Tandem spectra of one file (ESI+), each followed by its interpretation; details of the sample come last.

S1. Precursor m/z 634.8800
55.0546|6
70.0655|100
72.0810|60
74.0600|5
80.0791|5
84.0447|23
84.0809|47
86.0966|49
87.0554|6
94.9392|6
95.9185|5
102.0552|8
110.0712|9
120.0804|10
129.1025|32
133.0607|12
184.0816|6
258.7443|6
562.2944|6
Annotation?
By mass alone: 129.1025 C6H13N2O+, 120.0804 C8H10N+, 110.0712 C5H8N3+, 102.0552 C4H8NO2+, 87.0554 C3H7N2O+, 86.0966 C5H12N+, 84.0809 C5H10N+, 84.0447 C4H6NO+, 74.0600 C3H8NO+, 72.0810 C4H10N+, 70.0655 C4H8N+, 55.0546 C4H7+. Often a marker: 86.0966 (leucine or isoleucine immonium), 84.0809 (lysine or pipecolate immonium), 84.0447 (glutamate or glutamine fragment); isomers are possible. No formula scored well. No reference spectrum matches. tR 18 s.

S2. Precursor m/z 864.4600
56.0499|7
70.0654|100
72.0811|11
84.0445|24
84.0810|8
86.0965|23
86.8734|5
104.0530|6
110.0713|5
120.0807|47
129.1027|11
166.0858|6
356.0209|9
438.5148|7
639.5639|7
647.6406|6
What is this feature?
By mass alone: 129.1027 C6H13N2O+, 120.0807 C8H10N+, 86.0965 C5H12N+, 84.0810 C5H10N+, 84.0445 C4H6NO+, 72.0811 C4H10N+, 70.0654 C4H8N+, 56.0499 C3H6N+. Often a marker: 120.0807 (phenylalanine immonium), 86.0965 (leucine or isoleucine immonium), 84.0445 (glutamate or glutamine fragment); isomers are possible. No formula scored well. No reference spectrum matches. tR 260 s.

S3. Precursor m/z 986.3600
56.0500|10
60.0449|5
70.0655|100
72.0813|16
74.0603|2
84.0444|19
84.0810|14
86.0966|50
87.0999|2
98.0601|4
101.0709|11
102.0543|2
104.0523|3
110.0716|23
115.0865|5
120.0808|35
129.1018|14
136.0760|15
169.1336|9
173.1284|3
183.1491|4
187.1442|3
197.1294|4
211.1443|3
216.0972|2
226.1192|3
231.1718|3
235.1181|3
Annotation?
By mass alone: 169.1336 C9H17N2O+, 136.0760 C8H10NO+, 120.0808 C8H10N+, 115.0865 C5H11N2O+, 110.0716 C5H8N3+, 101.0709 C4H9N2O+, 86.0966 C5H12N+, 84.0810 C5H10N+, 84.0444 C4H6NO+, 72.0813 C4H10N+, 70.0655 C4H8N+, 56.0500 C3H6N+. Often a marker: 120.0808 (phenylalanine immonium), 110.0716 (histidine immonium), 86.0966 (leucine or isoleucine immonium); isomers are possible. No formula scored well. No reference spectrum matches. tR 304 s.

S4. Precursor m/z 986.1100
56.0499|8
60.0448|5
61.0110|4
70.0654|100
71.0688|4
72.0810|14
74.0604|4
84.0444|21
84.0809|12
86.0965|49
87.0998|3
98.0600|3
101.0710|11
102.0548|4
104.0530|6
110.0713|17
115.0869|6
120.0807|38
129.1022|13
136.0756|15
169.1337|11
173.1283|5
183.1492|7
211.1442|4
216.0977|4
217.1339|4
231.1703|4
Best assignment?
By mass alone: 173.1283 C8H17N2O2+, 169.1337 C9H17N2O+, 136.0756 C8H10NO+, 129.1022 C6H13N2O+, 120.0807 C8H10N+, 115.0869 C5H11N2O+, 110.0713 C5H8N3+, 101.0710 C4H9N2O+, 86.0965 C5H12N+, 84.0809 C5H10N+, 84.0444 C4H6NO+, 72.0810 C4H10N+, 70.0654 C4H8N+, 56.0499 C3H6N+. Often a marker: 136.0756 (tyrosine immonium), 120.0807 (phenylalanine immonium), 110.0713 (histidine immonium); isomers are possible. No formula scored well. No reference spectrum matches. tR 340 s.

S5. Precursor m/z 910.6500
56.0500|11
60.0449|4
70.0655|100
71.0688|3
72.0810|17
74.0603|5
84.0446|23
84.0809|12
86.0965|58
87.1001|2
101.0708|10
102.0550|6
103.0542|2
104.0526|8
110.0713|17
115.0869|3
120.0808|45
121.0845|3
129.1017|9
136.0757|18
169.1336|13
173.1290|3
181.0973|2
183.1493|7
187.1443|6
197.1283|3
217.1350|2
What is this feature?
By mass alone: 169.1336 C9H17N2O+, 136.0757 C8H10NO+, 120.0808 C8H10N+, 110.0713 C5H8N3+, 102.0550 C4H8NO2+, 101.0708 C4H9N2O+, 86.0965 C5H12N+, 84.0809 C5H10N+, 84.0446 C4H6NO+, 74.0603 C3H8NO+, 72.0810 C4H10N+, 70.0655 C4H8N+, 56.0500 C3H6N+. Often a marker: 136.0757 (tyrosine immonium), 120.0808 (phenylalanine immonium), 110.0713 (histidine immonium); isomers are possible. No formula scored well. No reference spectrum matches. tR 353 s.

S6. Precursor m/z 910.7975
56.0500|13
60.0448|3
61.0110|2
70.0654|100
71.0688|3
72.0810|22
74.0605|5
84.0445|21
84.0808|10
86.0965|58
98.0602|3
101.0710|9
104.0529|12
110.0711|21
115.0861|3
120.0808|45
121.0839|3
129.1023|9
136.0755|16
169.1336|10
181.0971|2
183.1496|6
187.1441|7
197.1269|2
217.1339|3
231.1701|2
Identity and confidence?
By mass alone: 169.1336 C9H17N2O+, 136.0755 C8H10NO+, 129.1023 C6H13N2O+, 120.0808 C8H10N+, 110.0711 C5H8N3+, 101.0710 C4H9N2O+, 86.0965 C5H12N+, 84.0808 C5H10N+, 84.0445 C4H6NO+, 74.0605 C3H8NO+, 72.0810 C4H10N+, 70.0654 C4H8N+, 56.0500 C3H6N+. Often a marker: 136.0755 (tyrosine immonium), 120.0808 (phenylalanine immonium), 110.0711 (histidine immonium); isomers are possible. No formula scored well. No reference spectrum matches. tR 364 s.

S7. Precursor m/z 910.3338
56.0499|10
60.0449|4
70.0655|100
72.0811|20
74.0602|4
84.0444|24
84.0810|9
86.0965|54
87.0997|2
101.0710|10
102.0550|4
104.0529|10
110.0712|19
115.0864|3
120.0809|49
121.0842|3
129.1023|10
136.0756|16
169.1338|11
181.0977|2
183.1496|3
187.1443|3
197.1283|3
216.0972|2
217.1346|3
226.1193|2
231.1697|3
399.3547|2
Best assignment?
By mass alone: 169.1338 C9H17N2O+, 136.0756 C8H10NO+, 129.1023 C6H13N2O+, 120.0809 C8H10N+, 110.0712 C5H8N3+, 101.0710 C4H9N2O+, 86.0965 C5H12N+, 84.0810 C5H10N+, 84.0444 C4H6NO+, 72.0811 C4H10N+, 70.0655 C4H8N+, 56.0499 C3H6N+. Often a marker: 136.0756 (tyrosine immonium), 120.0809 (phenylalanine immonium), 110.0712 (histidine immonium); isomers are possible. No formula scored well. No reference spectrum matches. tR 368 s.

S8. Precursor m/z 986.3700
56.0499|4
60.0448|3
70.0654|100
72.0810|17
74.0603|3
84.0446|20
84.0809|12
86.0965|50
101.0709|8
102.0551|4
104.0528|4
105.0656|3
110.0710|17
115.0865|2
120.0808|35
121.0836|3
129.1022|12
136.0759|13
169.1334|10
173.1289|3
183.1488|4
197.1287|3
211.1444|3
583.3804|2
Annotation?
By mass alone: 169.1334 C9H17N2O+, 136.0759 C8H10NO+, 129.1022 C6H13N2O+, 120.0808 C8H10N+, 110.0710 C5H8N3+, 101.0709 C4H9N2O+, 86.0965 C5H12N+, 84.0809 C5H10N+, 84.0446 C4H6NO+, 72.0810 C4H10N+, 70.0654 C4H8N+. Often a marker: 120.0808 (phenylalanine immonium), 110.0710 (histidine immonium), 86.0965 (leucine or isoleucine immonium); isomers are possible. No formula scored well. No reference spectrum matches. tR 378 s.

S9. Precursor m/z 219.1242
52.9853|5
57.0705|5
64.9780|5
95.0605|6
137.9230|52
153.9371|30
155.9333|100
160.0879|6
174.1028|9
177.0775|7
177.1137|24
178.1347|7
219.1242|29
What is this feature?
Neutral losses: C2H2O to 177.1137. By mass alone: 174.1028 C10H12N3+, 95.0605 C5H7N2+. No formula scored well. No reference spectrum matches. tR 488 s.

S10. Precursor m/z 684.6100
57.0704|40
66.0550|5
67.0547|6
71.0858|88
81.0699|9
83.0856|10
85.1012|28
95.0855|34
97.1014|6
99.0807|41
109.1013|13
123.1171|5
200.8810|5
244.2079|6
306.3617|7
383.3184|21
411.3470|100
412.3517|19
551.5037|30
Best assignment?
By mass alone: 123.1171 C9H15+, 109.1013 C8H13+, 99.0807 C6H11O+, 97.1014 C7H13+, 95.0855 C7H11+, 85.1012 C6H13+, 83.0856 C6H11+, 81.0699 C6H9+, 71.0858 C5H11+, 67.0547 C5H7+, 57.0704 C4H9+. No formula scored well. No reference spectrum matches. tR 551 s.

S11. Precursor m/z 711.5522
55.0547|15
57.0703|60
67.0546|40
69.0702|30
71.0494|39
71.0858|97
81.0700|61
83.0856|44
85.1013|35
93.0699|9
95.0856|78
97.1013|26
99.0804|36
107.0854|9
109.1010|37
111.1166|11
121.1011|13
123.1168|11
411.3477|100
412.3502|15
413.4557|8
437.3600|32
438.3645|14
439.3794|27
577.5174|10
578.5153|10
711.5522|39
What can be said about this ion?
Ion C43H76NaO6+, likely [M+Na]+ of C43H76O6; structure open. Class: Glycerolipids. tR 587 s.
Peaks:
  711.5522: precursor
  439.3794: C27H51O4+
  437.3600: C25H50NaO4+
  411.3477: C25H47O4+
  123.1168: C9H15+
  121.1011: C9H13+
  111.1166: C8H15+
  109.1010: C8H13+
  107.0854: C8H11+
  99.0804: C6H11O+
  97.1013: C7H13+
  95.0856: C7H11+
  93.0699: C7H9+
  85.1013: C6H13+
  83.0856: C6H11+
  81.0700: C6H9+
  71.0858: C5H11+
  71.0494: C4H7O+
  69.0702: C5H9+
  67.0546: C5H7+
  57.0703: C4H9+
  55.0547: C4H7+

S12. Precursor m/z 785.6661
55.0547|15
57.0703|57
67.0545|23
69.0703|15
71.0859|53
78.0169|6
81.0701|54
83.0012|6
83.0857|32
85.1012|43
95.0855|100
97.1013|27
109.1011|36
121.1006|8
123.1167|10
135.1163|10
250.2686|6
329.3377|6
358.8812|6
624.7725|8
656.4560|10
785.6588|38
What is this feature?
Ion C48H90NaO6+, likely [M+Na]+ of C48H90O6; structure open. Class: Glycerolipids. tR 597 s.
Peaks:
  785.6588: precursor
  135.1163: C10H15+
  123.1167: C9H15+
  121.1006: C9H13+
  109.1011: C8H13+
  97.1013: C7H13+
  95.0855: C7H11+
  85.1012: C6H13+
  83.0857: C6H11+
  81.0701: C6H9+
  71.0859: C5H11+
  69.0703: C5H9+
  67.0545: C5H7+
  57.0703: C4H9+
  55.0547: C4H7+

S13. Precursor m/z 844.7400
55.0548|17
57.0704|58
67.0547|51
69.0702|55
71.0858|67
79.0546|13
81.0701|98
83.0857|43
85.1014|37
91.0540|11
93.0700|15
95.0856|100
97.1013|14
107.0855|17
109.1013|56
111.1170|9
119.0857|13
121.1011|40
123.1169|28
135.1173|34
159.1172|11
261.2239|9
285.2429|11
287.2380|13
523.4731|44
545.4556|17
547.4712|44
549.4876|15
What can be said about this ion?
Ion C53H98NO6+, likely [M+NH4]+ of C53H94O6; structure open. tR 656 s.
Peaks:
  549.4876: C35H65O4+
  547.4712: C35H63O4+
  545.4556: C35H61O4+
  523.4731: C33H63O4+
  287.2380: C20H31O+
  285.2429: C17H33O3+
  159.1172: C12H15+
  135.1173: C10H15+
  123.1169: C9H15+
  121.1011: C9H13+
  119.0857: C9H11+
  111.1170: C8H15+
  109.1013: C8H13+
  107.0855: C8H11+
  97.1013: C7H13+
  95.0856: C7H11+
  93.0700: C7H9+
  91.0540: C7H7+
  85.1014: C6H13+
  83.0857: C6H11+
  81.0701: C6H9+
  79.0546: C6H7+
  71.0858: C5H11+
  69.0702: C5H9+
  67.0547: C5H7+
  57.0704: C4H9+
  55.0548: C4H7+

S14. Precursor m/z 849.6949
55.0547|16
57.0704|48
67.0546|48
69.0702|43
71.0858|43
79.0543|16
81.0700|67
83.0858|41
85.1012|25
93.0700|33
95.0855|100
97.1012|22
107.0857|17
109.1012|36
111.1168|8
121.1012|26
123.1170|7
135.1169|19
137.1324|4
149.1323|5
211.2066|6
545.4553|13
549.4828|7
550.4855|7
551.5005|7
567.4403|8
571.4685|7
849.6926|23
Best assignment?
Ion formula probably C53H94NaO6+. tR 681 s.
Peaks:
  849.6926: precursor
  571.4685: C35H64NaO4+
  551.5005: C33H68NaO4+
  211.2066: C14H27O+
  149.1323: C11H17+
  137.1324: C10H17+
  135.1169: C10H15+
  123.1170: C9H15+
  121.1012: C9H13+
  111.1168: C8H15+
  109.1012: C8H13+
  107.0857: C8H11+
  97.1012: C7H13+
  95.0855: C7H11+
  93.0700: C7H9+
  85.1012: C6H13+
  83.0858: C6H11+
  81.0700: C6H9+
  79.0543: C6H7+
  71.0858: C5H11+
  69.0702: C5H9+
  67.0546: C5H7+
  57.0704: C4H9+
  55.0547: C4H7+

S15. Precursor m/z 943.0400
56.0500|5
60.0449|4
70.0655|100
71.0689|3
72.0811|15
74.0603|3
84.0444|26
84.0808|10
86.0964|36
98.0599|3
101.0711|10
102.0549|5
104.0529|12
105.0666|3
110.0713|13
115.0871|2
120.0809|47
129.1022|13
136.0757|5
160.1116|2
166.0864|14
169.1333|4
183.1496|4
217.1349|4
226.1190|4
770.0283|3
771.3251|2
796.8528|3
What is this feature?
By mass alone: 166.0864 C9H12NO2+, 129.1022 C6H13N2O+, 120.0809 C8H10N+, 110.0713 C5H8N3+, 101.0711 C4H9N2O+, 86.0964 C5H12N+, 84.0808 C5H10N+, 84.0444 C4H6NO+, 72.0811 C4H10N+, 70.0655 C4H8N+. Often a marker: 120.0809 (phenylalanine immonium), 86.0964 (leucine or isoleucine immonium), 84.0444 (glutamate or glutamine fragment); isomers are possible. No formula scored well. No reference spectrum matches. tR 727 s.

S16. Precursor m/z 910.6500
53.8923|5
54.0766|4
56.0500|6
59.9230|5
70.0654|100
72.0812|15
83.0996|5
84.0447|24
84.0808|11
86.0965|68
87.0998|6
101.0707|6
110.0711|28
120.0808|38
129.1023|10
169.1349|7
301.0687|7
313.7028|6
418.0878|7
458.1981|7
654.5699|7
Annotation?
By mass alone: 129.1023 C6H13N2O+, 120.0808 C8H10N+, 110.0711 C5H8N3+, 101.0707 C4H9N2O+, 86.0965 C5H12N+, 84.0808 C5H10N+, 84.0447 C4H6NO+, 72.0812 C4H10N+, 70.0654 C4H8N+, 56.0500 C3H6N+. Often a marker: 120.0808 (phenylalanine immonium), 110.0711 (histidine immonium), 86.0965 (leucine or isoleucine immonium); isomers are possible. No formula scored well. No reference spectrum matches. tR 732 s.

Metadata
Mass spectrometer: Q Exactive
Run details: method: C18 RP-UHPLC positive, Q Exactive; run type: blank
Data set: cheese cultures - Jan 2018
